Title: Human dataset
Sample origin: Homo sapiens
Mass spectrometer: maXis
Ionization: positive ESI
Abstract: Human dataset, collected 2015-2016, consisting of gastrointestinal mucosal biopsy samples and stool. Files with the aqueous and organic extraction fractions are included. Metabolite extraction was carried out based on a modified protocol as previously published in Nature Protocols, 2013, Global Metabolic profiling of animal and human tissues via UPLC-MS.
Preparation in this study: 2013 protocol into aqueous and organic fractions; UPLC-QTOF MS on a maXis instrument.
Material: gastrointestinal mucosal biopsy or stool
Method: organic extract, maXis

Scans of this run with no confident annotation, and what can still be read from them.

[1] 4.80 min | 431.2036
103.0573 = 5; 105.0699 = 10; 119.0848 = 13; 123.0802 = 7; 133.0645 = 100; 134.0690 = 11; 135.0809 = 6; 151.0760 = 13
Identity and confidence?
Ion C24H31O7+, likely [M+H]+ of C24H30O7; structure open. This scan alone may not settle the call.
Assigned peaks: m/z 105.0699 C8H9+; m/z 119.0848 C9H11+; m/z 123.0802 C8H11O+; m/z 133.0645 C9H9O+; m/z 135.0809 C9H11O+; m/z 151.0760 C9H11O2+

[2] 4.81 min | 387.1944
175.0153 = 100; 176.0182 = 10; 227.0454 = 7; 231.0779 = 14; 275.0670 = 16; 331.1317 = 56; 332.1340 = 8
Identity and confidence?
Ion formula probably C19H32O6P+.
Assigned peaks: m/z 175.0153 C6H8O4P+; m/z 227.0454 C10H12O4P+; m/z 231.0779 C10H16O4P+; m/z 275.0670 C11H16O6P+; m/z 331.1317 C15H24O6P+ (C4H8 lost)
Possible structures for C19H31O6P [M+H]+ (probability): CC(C)(C)c1ccc(OP2(=O)OCC(CO)(CO)CO2)c(C(C)(C)C)c1 (in silico) 18%; something else 82%

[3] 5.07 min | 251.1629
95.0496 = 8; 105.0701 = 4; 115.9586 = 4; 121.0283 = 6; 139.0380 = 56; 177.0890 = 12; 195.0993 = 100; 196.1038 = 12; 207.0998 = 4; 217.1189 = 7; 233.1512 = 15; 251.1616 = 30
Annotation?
Composition C15H23O3+; not identified further.

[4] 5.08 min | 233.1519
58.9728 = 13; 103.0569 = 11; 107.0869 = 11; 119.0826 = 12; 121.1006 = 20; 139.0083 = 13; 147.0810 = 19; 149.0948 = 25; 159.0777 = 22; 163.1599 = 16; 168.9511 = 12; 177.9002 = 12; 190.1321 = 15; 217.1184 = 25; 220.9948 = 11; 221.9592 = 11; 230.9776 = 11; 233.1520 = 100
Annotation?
Composition C15H21O2+; not identified further. This scan alone may not settle the call. Much of the strong signal is not assigned to this ion.

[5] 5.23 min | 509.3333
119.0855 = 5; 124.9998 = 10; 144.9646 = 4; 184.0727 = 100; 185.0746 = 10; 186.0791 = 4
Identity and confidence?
Ion formula probably C24H50N2O7P+.
Assigned peaks: m/z 119.0855 C9H11+; m/z 124.9998 C2H6O4P+; m/z 184.0727 C5H15NO4P+
Possible structures for C24H49N2O7P [M+H]+ (probability): CCCCCCCCCCCCCCCC(=O)NC(COP(=O)([O-])OCC[N+](C)(C)C)C(=O)O 38%; something else 62%

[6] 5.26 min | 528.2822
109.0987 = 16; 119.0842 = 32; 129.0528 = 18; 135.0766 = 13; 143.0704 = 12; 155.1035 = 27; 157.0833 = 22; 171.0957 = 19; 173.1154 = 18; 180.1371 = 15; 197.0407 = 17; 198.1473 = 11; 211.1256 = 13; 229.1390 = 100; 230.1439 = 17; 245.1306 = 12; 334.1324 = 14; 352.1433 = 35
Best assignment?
No confident formula. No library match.

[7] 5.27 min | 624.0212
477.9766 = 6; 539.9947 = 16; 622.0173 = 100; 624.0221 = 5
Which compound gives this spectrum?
Likely inorganic or metal-containing ion.

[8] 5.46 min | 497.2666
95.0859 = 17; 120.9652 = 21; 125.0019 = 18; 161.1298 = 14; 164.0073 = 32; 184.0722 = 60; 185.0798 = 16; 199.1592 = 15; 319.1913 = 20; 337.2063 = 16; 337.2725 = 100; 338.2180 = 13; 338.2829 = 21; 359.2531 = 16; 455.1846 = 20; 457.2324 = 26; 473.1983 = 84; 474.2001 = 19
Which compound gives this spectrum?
Fragments with one fitting formula: 95.0859 C7H11+. No confident formula. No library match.

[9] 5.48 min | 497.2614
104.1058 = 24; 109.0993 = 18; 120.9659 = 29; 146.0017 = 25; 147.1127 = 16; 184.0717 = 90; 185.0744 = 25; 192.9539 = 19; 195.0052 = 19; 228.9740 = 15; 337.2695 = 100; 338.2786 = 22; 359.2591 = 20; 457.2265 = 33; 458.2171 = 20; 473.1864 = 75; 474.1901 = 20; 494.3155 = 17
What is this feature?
Fragments with one fitting formula: 104.1058 C5H14NO+. No confident formula. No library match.

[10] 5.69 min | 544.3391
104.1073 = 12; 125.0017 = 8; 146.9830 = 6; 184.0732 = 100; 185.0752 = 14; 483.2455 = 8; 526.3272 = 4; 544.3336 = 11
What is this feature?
Tentatively the lipid LPC 20:4 or its isomer PC O-20:4 (C28H50NO7P, [M+H]+).
Assigned peaks: m/z 104.1073 C5H14NO+; m/z 146.9830 C4H4O4P+; m/z 184.0732 C5H15NO4P+; m/z 526.3272 C28H49NO6P+ (H2O lost); m/z 544.3336 C28H51NO7P+ precursor

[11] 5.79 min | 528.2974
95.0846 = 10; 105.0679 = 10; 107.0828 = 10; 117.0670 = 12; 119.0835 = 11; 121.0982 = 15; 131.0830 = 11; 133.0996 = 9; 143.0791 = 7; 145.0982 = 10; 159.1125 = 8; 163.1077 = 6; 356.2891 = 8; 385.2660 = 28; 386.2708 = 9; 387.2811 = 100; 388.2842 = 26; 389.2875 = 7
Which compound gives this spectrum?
Ion formula probably C27H46NO7S+.
Assigned peaks: m/z 95.0846 C7H11+; m/z 133.0996 C10H13+

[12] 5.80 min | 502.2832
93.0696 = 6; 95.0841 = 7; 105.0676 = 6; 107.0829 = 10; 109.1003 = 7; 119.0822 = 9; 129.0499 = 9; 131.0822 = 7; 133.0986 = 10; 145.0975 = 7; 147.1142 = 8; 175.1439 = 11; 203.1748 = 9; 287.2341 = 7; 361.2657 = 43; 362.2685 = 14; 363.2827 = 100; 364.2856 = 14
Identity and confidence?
Mass differences fit C2H8NO4P to 361.2657. Fragments with one fitting formula: 93.0696 C7H9+. No confident formula. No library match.

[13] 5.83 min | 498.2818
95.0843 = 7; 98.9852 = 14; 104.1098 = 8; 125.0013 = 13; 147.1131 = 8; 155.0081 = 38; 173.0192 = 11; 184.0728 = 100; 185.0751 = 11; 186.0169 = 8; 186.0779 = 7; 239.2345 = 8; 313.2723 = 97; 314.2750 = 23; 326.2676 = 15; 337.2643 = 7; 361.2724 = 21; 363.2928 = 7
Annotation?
Likely the lipid LPS 16:0 (C22H44NO9P, [M+H]+).
Assigned peaks: m/z 95.0843 C7H11+; m/z 98.9852 H4O4P+; m/z 173.0192 C3H10O6P+; m/z 184.0728 C5H15NO4P+; m/z 239.2345 C16H31O+; m/z 313.2723 C19H37O3+; m/z 326.2676 C19H36NO3+

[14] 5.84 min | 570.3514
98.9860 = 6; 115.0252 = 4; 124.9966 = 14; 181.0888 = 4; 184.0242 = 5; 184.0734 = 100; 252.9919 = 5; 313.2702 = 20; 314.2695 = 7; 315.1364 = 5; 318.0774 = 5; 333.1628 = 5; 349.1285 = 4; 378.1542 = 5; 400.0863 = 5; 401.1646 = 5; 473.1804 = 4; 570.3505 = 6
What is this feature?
Tentatively the lipid LPC 22:5 (C30H52NO7P, [M+H]+).
Assigned peaks: m/z 184.0734 C5H15NO4P+; m/z 313.2702 C19H37O3+; m/z 314.2695 C18H36NO3+; m/z 315.1364 C15H24O5P+; m/z 570.3505 C30H53NO7P+ precursor

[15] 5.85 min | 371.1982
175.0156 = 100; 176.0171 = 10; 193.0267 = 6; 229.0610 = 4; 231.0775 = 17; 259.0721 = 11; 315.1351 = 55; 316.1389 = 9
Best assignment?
Ion C19H32O5P+, likely [M+H]+ of C19H31O5P; structure open.
Assigned peaks: m/z 175.0156 C6H8O4P+; m/z 229.0610 C10H14O4P+; m/z 231.0775 C10H16O4P+; m/z 259.0721 C11H16O5P+; m/z 315.1351 C15H24O5P+ (C4H8 lost)
Possible structures for C19H31O5P [M+H]+ (probability): CC1(CO)COP(=O)(Oc2ccc(C(C)(C)C)cc2C(C)(C)C)OC1 (in silico) 15%; something else 85%
